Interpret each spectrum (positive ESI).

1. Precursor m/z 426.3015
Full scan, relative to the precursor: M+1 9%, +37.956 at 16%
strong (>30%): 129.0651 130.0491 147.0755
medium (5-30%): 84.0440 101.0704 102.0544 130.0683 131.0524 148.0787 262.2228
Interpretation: Fragments with one fitting formula: 147.0755 C5H11N2O3+, 130.0491 C5H8NO3+, 129.0651 C5H9N2O2+, 102.0544 C4H8NO2+, 101.0704 C4H9N2O+, 84.0440 C4H6NO+. Retention time: 0.9 min. Energy setting: 27.

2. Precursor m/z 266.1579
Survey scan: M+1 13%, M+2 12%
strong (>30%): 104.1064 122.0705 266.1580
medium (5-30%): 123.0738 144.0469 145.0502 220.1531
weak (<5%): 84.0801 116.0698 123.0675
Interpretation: Fragments with one fitting formula: 116.0698 C5H10NO2+, 104.1064 C5H14NO+, 84.0801 C5H10N+. Retention time: 0.7 min. Energy setting: 27.

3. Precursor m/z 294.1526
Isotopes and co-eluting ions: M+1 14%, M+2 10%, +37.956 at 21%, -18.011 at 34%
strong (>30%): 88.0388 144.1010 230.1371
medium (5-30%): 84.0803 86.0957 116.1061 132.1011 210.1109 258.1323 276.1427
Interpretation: Fragments with one fitting formula: 144.1010 C7H14NO2+, 132.1011 C6H14NO2+, 116.1061 C6H14NO+, 88.0388 C3H6NO2+, 86.0957 C5H12N+, 84.0803 C5H10N+. Retention time: 0.7 min. Energy setting: 27.

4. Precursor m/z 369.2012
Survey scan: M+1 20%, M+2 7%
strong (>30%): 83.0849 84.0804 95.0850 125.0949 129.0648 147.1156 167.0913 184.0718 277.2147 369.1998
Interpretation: Fragments with one fitting formula: 147.1156 C11H15+, 129.0648 C5H9N2O2+, 95.0850 C7H11+, 84.0804 C5H10N+, 83.0849 C6H11+. Retention time: 0.8 min. Energy setting: 27.

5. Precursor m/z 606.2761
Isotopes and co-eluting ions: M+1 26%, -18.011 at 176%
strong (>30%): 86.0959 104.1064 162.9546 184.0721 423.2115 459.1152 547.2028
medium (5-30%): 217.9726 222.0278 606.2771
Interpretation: Fragments with one fitting formula: 104.1064 C5H14NO+, 86.0959 C5H12N+. Retention time: 0.9 min. Energy setting: 27.

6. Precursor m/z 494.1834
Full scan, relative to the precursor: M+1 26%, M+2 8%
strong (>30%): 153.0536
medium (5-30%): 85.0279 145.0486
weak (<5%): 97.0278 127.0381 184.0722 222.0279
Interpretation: Fragments with one fitting formula: 153.0536 C8H9O3+, 85.0279 C4H5O2+. Ranked ion formulas (unconfirmed): C24H32NO8S+, score 0.09. Retention time: 0.7 min. Energy setting: 27.

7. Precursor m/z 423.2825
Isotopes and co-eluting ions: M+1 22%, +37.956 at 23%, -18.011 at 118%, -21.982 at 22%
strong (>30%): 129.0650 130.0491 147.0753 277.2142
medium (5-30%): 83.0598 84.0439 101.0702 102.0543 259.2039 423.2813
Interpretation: Fragments with one fitting formula: 147.0753 C5H11N2O3+, 130.0491 C5H8NO3+, 129.0650 C5H9N2O2+, 102.0543 C4H8NO2+, 101.0702 C4H9N2O+, 84.0439 C4H6NO+, 83.0598 C4H7N2+. Ranked ion formulas (unconfirmed): C21H40N2NaO5+, score 0.16. Retention time: 0.9 min. Energy setting: 27.

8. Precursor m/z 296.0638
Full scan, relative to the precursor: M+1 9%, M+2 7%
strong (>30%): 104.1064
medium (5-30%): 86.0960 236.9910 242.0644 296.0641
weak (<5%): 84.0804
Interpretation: Fragments with one fitting formula: 104.1064 C5H14NO+, 86.0960 C5H12N+. Retention time: 0.7 min. Energy setting: 27.

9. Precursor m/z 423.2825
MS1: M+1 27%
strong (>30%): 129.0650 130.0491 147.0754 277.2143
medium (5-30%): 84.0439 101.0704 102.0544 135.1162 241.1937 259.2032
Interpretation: Fragments with one fitting formula: 147.0754 C5H11N2O3+, 135.1162 C10H15+, 130.0491 C5H8NO3+, 129.0650 C5H9N2O2+, 102.0544 C4H8NO2+, 101.0704 C4H9N2O+, 84.0439 C4H6NO+. Retention time: 0.8 min. Energy setting: 27.

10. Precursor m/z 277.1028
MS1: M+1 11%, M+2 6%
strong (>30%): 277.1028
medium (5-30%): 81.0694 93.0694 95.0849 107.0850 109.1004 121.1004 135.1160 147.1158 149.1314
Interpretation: Tentative composition C10H17N2O7+. This spectrum alone may not be enough to confirm it. Retention time: 0.8 min. Energy setting: 27.
Peak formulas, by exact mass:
  277.1028: C10H17N2O7+ precursor
  121.1004: C9H13+ (CH4N2O7 lost)
  109.1004: C8H13+ (C2H4N2O7 lost)
  107.0850: C8H11+ (C2H6N2O7 lost)
  95.0849: C7H11+ (C3H6N2O7 lost)
  93.0694: C7H9+ (C3H8N2O7 lost)
  81.0694: C6H9+ (C4H8N2O7 lost)
Chance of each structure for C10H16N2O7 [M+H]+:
  .gamma.-Glutamyl-L-glutamic Acid, NC(CCC(=O)NC(CCC(=O)O)C(=O)O)C(=O)O 0.07
  Glu-glu, NC(CCC(=O)O)C(=O)NC(CCC(=O)O)C(=O)O 0.04
  other 0.89

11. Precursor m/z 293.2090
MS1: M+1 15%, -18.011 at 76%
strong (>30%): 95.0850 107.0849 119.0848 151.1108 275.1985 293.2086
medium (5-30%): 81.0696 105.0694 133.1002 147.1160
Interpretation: Fragments with one fitting formula: 151.1108 C10H15O+, 147.1160 C11H15+, 133.1002 C10H13+, 119.0848 C9H11+, 107.0849 C8H11+, 105.0694 C8H9+, 95.0850 C7H11+, 81.0696 C6H9+. Retention time: 0.8 min. Energy setting: 27.

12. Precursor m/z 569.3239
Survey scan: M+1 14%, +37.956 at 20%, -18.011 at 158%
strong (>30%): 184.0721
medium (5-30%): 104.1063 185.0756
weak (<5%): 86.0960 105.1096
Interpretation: Fragments with one fitting formula: 104.1063 C5H14NO+. Ranked ion formulas (unconfirmed): C32H45N2O7+, score 0.15. Retention time: 0.9 min. Energy setting: 27.

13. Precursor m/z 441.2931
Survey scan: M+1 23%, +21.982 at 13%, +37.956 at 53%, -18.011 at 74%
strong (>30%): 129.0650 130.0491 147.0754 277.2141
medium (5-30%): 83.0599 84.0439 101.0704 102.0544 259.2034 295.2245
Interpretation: Fragments with one fitting formula: 147.0754 C5H11N2O3+, 130.0491 C5H8NO3+, 129.0650 C5H9N2O2+, 102.0544 C4H8NO2+, 101.0704 C4H9N2O+, 84.0439 C4H6NO+, 83.0599 C4H7N2+. Retention time: 0.9 min. Energy setting: 27.

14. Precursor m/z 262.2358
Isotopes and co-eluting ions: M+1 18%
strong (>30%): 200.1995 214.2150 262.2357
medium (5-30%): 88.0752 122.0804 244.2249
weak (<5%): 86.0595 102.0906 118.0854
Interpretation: Fragments with one fitting formula: 122.0804 C4H12NO3+, 118.0854 C5H12NO2+, 88.0752 C4H10NO+. Retention time: 0.9 min. Energy setting: 27.

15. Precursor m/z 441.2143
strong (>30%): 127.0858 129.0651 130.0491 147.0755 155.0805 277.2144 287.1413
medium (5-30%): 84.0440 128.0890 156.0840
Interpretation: Fragments with one fitting formula: 155.0805 C7H11N2O2+, 147.0755 C5H11N2O3+, 130.0491 C5H8NO3+, 129.0651 C5H9N2O2+, 127.0858 C6H11N2O+, 84.0440 C4H6NO+. Ranked ion formulas (unconfirmed): C23H29N4O5+, score 0.19. The spectrum may be mixed. Retention time: 0.7 min. Energy setting: 27.

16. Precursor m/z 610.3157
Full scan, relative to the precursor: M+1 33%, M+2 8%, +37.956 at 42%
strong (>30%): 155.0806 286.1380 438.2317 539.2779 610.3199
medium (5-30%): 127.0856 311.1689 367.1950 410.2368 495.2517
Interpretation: Fragments with one fitting formula: 155.0806 C7H11N2O2+, 127.0856 C6H11N2O+. Retention time: 0.7 min. Energy setting: 27.

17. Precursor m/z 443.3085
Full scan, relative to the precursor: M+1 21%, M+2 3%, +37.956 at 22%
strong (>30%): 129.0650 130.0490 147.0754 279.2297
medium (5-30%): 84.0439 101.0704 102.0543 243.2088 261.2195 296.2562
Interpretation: Fragments with one fitting formula: 147.0754 C5H11N2O3+, 130.0490 C5H8NO3+, 129.0650 C5H9N2O2+, 102.0543 C4H8NO2+, 101.0704 C4H9N2O+, 84.0439 C4H6NO+. Retention time: 0.8 min. Energy setting: 27.

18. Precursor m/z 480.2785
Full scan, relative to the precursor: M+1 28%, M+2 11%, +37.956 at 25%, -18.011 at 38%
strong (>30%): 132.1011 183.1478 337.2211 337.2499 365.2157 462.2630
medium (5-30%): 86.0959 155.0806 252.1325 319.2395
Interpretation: Tentative composition C26H42NO5S+. Class: Steroids and steroid derivatives. Retention time: 0.8 min. Energy setting: 27.
Peak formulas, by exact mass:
  462.2630: C26H40NO4S+ (H2O lost)
  365.2157: C24H31NS+•
  337.2499: C24H33O+ (C2H9NO4S lost)
  319.2395: C24H31+ (C2H11NO5S lost)
  132.1011: C6H14NO2+
  86.0959: C5H12N+

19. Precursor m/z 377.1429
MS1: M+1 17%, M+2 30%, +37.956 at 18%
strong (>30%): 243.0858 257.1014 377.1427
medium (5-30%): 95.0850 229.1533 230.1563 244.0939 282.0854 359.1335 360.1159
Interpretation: Fragments with one fitting formula: 95.0850 C7H11+. Ranked ion formulas (unconfirmed): C15H22N4NaO6+, score 0.35. Retention time: 0.8 min. Energy setting: 27.

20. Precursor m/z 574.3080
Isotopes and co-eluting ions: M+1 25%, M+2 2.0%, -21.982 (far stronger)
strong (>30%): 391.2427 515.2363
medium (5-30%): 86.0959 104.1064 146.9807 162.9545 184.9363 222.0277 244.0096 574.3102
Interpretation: Fragments with one fitting formula: 104.1064 C5H14NO+, 86.0959 C5H12N+. Retention time: 0.9 min. Energy setting: 27.

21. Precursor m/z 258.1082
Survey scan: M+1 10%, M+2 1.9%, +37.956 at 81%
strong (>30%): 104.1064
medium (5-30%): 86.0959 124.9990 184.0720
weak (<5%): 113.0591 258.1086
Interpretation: Fragments with one fitting formula: 104.1064 C5H14NO+, 86.0959 C5H12N+. Ranked ion formulas (unconfirmed): C10H16N3O5+, score 0.65. If right, neutral C10H15N3O5, [M+H]+. Retention time: 0.8 min. Energy setting: 27.

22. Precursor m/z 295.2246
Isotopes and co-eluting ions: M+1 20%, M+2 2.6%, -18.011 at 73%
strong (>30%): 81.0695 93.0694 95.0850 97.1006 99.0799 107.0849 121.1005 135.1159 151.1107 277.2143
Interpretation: Fragments with one fitting formula: 151.1107 C10H15O+, 135.1159 C10H15+, 121.1005 C9H13+, 107.0849 C8H11+, 99.0799 C6H11O+, 97.1006 C7H13+, 95.0850 C7H11+, 93.0694 C7H9+, 81.0695 C6H9+. Retention time: 0.8 min. Energy setting: 27.

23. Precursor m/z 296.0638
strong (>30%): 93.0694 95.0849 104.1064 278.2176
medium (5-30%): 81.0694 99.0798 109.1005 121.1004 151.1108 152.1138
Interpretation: Fragments with one fitting formula: 104.1064 C5H14NO+, 95.0849 C7H11+, 93.0694 C7H9+, 81.0694 C6H9+. The spectrum may be mixed. Retention time: 0.9 min. Energy setting: 27.

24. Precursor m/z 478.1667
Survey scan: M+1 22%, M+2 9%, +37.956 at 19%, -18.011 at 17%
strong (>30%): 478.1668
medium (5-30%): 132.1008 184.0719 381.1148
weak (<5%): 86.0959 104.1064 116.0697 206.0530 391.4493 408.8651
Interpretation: Fragments with one fitting formula: 116.0697 C5H10NO2+, 104.1064 C5H14NO+, 86.0959 C5H12N+. Ranked ion formulas (unconfirmed): C25H29NNaO5S+, score 0.10. Retention time: 0.7 min. Energy setting: 27.

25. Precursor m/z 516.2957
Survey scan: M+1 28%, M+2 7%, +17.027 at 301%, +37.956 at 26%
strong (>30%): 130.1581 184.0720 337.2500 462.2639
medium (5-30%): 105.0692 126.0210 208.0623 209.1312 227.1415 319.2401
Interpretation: Fragments with one fitting formula: 130.1581 C8H20N+, 105.0692 C8H9+. Retention time: 0.9 min. Energy setting: 27.

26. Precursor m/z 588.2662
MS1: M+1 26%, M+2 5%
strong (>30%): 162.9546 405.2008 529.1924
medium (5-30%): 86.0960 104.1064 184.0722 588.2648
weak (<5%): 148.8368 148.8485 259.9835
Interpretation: Fragments with one fitting formula: 104.1064 C5H14NO+, 86.0960 C5H12N+. Retention time: 0.8 min. Energy setting: 27.

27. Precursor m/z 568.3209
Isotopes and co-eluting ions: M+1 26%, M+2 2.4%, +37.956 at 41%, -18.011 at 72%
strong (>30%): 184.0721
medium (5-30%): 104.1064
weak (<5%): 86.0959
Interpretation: Fragments with one fitting formula: 104.1064 C5H14NO+. Ranked ion formulas (unconfirmed): C32H46N3O4S+, score 0.18. Retention time: 0.7 min. Energy setting: 27.

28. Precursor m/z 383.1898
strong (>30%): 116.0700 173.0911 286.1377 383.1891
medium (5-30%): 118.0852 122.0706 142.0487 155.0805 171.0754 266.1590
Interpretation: Fragments with one fitting formula: 173.0911 C7H13N2O3+, 171.0754 C7H11N2O3+, 155.0805 C7H11N2O2+, 142.0487 C6H8NO3+, 122.0706 C6H8N3+, 118.0852 C5H12NO2+, 116.0700 C5H10NO2+. The spectrum may be mixed. Retention time: 0.7 min. Energy setting: 27.

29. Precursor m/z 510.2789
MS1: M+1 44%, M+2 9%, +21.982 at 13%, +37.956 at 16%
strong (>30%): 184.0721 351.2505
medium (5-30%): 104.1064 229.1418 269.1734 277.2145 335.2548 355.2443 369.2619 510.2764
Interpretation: Fragments with one fitting formula: 104.1064 C5H14NO+. Retention time: 0.9 min. Energy setting: 27.

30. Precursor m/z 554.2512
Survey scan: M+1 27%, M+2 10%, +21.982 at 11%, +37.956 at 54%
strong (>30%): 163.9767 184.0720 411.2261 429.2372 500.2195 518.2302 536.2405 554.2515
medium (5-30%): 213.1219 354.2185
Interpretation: Ranked ion formulas (unconfirmed): C26H40N3O8S+, score 0.12. Retention time: 0.7 min. Energy setting: 27.

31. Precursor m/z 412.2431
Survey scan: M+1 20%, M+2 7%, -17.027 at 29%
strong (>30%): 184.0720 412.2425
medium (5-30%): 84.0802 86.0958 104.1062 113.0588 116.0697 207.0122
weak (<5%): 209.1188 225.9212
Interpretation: Fragments with one fitting formula: 116.0697 C5H10NO2+, 113.0588 C6H9O2+, 104.1062 C5H14NO+, 86.0958 C5H12N+, 84.0802 C5H10N+. Retention time: 0.8 min. Energy setting: 27.

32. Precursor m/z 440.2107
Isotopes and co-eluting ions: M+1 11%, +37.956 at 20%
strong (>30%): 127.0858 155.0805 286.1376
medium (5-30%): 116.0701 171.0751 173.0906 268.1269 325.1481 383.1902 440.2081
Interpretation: Fragments with one fitting formula: 173.0906 C7H13N2O3+, 171.0751 C7H11N2O3+, 155.0805 C7H11N2O2+, 127.0858 C6H11N2O+, 116.0701 C5H10NO2+. Retention time: 0.8 min. Energy setting: 27.

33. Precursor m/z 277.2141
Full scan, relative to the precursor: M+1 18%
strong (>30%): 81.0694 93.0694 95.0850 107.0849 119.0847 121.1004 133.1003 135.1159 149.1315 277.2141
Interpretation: Fragments with one fitting formula: 149.1315 C11H17+, 135.1159 C10H15+, 133.1003 C10H13+, 121.1004 C9H13+, 119.0847 C9H11+, 107.0849 C8H11+, 95.0850 C7H11+, 93.0694 C7H9+, 81.0694 C6H9+. Ranked ion formulas (unconfirmed): C16H30NaO2+, score 0.10. Retention time: 0.8 min. Energy setting: 27.

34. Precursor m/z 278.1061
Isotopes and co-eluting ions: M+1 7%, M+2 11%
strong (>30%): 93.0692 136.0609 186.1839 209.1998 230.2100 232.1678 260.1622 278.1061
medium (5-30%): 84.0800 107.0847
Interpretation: Fragments with one fitting formula: 136.0609 C5H6N5+, 107.0847 C8H11+, 93.0692 C7H9+, 84.0800 C5H10N+. Retention time: 0.8 min. Energy setting: 27.

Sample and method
Organism: Helicoverpa armigera
Instrument: Thermo Fusion Tribrid Orbitrap
Run details: material: whole larvae; method: positive mode; time: late response (48 h); medium: artificial diet; treatment: artificial diet with rCanPI-7 protease inhibitor; sample source: Late
Project: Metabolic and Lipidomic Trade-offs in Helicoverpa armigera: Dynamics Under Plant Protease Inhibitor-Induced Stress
